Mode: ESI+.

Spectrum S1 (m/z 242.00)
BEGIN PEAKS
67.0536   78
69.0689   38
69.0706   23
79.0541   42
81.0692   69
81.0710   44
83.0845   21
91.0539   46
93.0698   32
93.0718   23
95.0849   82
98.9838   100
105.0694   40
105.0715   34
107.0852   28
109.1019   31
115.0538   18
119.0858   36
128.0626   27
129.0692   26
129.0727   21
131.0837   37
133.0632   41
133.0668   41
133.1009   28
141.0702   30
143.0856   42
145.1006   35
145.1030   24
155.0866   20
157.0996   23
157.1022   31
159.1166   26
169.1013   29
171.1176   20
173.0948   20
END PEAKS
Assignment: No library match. No formula scored well. Elutes at 13.4 min.

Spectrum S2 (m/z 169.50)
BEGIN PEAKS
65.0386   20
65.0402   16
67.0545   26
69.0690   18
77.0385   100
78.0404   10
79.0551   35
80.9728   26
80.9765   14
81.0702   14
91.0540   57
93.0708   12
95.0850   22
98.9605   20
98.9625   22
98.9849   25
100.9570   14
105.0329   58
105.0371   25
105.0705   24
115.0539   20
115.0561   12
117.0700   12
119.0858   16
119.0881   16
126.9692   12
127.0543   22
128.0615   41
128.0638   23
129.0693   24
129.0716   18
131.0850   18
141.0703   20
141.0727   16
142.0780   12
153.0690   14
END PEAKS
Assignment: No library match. No formula scored well. Elutes at 13.4 min.

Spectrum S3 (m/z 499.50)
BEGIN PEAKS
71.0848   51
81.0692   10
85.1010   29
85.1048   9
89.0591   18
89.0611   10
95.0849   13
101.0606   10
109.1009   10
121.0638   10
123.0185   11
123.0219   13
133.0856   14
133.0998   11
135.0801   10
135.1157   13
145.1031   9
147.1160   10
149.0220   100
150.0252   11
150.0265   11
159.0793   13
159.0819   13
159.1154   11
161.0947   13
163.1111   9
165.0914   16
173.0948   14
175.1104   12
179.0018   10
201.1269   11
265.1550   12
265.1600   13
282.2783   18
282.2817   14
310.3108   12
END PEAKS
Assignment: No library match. No formula scored well. By mass alone: 165.0914 C10H13O2+, 109.1009 C8H13+, 85.1010 C6H13+. Elutes at 13.4 min.

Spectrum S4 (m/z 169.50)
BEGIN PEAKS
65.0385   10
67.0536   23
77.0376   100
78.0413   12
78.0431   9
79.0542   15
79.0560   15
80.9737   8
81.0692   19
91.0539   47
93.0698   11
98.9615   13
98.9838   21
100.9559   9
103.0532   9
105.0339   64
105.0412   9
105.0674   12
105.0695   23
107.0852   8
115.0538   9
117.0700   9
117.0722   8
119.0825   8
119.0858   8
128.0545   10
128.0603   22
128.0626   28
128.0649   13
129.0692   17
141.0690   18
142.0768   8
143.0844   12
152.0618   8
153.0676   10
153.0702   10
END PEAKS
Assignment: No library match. No formula scored well. Elutes at 13.4 min.

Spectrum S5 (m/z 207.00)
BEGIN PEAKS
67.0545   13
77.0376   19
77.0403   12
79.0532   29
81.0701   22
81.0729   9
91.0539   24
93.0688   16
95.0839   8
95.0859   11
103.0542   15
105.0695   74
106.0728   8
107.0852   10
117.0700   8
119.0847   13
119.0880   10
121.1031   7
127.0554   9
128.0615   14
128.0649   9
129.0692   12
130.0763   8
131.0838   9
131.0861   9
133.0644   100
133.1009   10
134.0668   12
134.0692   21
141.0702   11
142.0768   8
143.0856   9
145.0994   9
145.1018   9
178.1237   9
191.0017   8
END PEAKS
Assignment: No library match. No formula scored well. Elutes at 13.4 min.

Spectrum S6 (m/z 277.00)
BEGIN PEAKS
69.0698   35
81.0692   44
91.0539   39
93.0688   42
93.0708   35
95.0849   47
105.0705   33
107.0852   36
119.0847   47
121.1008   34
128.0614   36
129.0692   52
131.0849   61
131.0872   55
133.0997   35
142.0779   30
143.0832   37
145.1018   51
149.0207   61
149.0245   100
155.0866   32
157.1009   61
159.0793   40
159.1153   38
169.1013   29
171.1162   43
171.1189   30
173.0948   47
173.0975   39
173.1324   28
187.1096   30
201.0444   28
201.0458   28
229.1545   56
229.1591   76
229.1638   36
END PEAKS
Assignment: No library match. No formula scored well. By mass alone: 91.0539 C7H7+, 69.0698 C5H9+. Often a marker: 91.0539 (benzyl or tropylium); isomers are possible. Elutes at 13.4 min.

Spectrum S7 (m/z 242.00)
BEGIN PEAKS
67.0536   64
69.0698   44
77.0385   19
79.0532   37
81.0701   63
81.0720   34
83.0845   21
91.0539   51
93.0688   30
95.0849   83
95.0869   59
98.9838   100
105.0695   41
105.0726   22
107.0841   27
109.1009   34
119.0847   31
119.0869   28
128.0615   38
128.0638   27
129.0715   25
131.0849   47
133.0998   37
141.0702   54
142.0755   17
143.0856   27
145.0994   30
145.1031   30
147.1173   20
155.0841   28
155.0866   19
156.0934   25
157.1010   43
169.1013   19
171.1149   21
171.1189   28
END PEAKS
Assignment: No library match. No formula scored well. Elutes at 13.4 min.

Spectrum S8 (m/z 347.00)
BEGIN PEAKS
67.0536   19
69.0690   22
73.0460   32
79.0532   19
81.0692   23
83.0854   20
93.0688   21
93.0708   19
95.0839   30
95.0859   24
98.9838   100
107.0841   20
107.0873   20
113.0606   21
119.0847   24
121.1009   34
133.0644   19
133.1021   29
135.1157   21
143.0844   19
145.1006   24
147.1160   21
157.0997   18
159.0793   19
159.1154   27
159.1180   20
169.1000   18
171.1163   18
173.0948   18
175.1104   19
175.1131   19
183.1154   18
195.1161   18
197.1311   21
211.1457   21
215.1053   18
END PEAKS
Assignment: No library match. No formula scored well. By mass alone: 133.0644 C9H9O+, 121.1009 C9H13+, 95.0859 C7H11+, 83.0854 C6H11+. Elutes at 13.4 min.

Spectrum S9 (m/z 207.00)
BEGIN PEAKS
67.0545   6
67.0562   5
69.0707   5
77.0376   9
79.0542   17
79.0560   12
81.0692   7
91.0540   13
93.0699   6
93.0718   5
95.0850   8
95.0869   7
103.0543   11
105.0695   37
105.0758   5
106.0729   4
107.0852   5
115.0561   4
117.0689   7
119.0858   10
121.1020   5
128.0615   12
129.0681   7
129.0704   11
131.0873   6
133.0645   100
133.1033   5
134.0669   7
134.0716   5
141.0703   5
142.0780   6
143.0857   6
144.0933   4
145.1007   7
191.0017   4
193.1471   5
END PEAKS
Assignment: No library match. No formula scored well. Elutes at 13.4 min.

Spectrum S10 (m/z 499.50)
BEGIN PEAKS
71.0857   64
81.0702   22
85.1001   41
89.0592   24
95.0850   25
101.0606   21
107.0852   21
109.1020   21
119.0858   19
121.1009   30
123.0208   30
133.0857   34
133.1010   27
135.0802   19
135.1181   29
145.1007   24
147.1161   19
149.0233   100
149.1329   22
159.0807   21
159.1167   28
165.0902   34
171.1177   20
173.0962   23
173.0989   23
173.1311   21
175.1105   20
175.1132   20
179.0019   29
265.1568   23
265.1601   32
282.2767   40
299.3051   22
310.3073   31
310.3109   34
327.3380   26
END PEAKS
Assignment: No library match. No formula scored well. By mass alone: 149.1329 C11H17+, 121.1009 C9H13+, 119.0858 C9H11+, 107.0852 C8H11+, 81.0702 C6H9+, 71.0857 C5H11+. Elutes at 13.4 min.

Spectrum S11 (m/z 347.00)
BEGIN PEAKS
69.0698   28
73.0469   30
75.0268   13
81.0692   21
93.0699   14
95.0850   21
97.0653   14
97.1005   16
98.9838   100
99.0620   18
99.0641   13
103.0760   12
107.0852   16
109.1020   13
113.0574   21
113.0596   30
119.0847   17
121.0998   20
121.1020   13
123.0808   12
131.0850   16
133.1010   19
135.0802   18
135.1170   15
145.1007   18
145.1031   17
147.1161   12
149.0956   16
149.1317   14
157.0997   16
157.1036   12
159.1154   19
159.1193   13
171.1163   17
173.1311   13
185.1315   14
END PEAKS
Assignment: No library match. No formula scored well. By mass alone: 135.1170 C10H15+, 123.0808 C8H11O+, 113.0596 C6H9O2+, 107.0852 C8H11+, 97.0653 C6H9O+, 93.0699 C7H9+, 69.0698 C5H9+. Elutes at 13.4 min.

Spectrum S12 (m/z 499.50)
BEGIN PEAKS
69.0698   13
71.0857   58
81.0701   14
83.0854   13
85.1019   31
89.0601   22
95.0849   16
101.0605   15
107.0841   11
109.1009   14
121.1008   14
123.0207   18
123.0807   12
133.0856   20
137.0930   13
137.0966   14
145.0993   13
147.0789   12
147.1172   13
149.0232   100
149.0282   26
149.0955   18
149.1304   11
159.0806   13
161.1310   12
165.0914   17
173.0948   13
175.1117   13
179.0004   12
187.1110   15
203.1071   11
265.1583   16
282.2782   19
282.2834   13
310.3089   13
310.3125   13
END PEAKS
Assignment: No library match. No formula scored well. By mass alone: 165.0914 C10H13O2+, 147.1172 C11H15+, 137.0966 C9H13O+, 123.0807 C8H11O+, 121.1008 C9H13+, 109.1009 C8H13+, 89.0601 C4H9O2+, 83.0854 C6H11+, 81.0701 C6H9+, 71.0857 C5H11+, 69.0698 C5H9+. Often a marker: 89.0601 (polyethylene glycol unit); isomers are possible. Elutes at 13.4 min.

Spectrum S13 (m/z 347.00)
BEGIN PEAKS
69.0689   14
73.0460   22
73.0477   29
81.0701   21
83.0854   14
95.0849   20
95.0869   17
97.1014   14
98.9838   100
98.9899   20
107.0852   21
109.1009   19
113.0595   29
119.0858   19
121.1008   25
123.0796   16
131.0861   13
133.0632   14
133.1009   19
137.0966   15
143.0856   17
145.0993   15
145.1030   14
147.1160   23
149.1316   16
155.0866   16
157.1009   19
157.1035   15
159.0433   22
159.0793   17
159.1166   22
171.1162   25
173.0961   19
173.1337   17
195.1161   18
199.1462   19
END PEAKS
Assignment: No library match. No formula scored well. By mass alone: 143.0856 C11H11+, 137.0966 C9H13O+, 131.0861 C10H11+, 121.1008 C9H13+, 119.0858 C9H11+, 113.0595 C6H9O2+, 109.1009 C8H13+, 107.0852 C8H11+, 97.1014 C7H13+, 83.0854 C6H11+, 81.0701 C6H9+. Elutes at 13.4 min.

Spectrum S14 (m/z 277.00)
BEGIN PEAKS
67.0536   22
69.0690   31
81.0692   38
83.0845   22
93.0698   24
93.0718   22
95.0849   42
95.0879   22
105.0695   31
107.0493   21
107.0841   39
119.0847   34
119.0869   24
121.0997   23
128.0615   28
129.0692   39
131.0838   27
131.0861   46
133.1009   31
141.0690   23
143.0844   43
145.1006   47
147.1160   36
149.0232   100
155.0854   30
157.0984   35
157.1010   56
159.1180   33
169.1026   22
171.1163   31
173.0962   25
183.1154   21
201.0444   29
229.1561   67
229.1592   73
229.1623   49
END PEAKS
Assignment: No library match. No formula scored well. By mass alone: 107.0493 C7H7O+, 93.0698 C7H9+. Elutes at 13.4 min.

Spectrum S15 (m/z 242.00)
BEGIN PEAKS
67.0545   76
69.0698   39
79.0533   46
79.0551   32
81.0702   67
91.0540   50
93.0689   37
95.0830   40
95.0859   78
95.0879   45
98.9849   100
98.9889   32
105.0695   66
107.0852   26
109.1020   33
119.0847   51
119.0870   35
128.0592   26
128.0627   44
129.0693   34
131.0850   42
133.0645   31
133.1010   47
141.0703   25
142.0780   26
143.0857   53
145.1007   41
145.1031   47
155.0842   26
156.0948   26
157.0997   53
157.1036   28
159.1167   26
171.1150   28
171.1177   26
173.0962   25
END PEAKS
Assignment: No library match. No formula scored well. Elutes at 13.4 min.

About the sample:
Source given for the study: Water
Sample: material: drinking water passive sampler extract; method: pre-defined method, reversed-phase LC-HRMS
